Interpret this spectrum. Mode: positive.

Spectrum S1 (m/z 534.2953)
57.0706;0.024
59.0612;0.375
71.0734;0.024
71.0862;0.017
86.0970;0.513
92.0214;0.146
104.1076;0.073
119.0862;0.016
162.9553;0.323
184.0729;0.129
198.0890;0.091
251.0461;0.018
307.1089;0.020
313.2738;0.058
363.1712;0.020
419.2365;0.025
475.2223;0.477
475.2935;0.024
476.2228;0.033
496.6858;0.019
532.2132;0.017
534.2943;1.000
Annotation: Probably LPC 16:0, C24H50NO7P, as [M+K]+. Estimated probability 0.75. RT 218 s.
Peak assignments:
534.2943: C24H50KNO7P+ (precursor)
475.2223: C21H41KO7P+ loss of C3H9N
313.2738: C19H37O3+
184.0729: C5H15NO4P+
162.9553: C2H5KO4P+
104.1076: C5H14NO+
86.0970: C5H12N+
57.0706: C4H9+

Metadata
Organism or sample type: Homo sapiens
Mass spectrometer: Q-Exactive MS
Study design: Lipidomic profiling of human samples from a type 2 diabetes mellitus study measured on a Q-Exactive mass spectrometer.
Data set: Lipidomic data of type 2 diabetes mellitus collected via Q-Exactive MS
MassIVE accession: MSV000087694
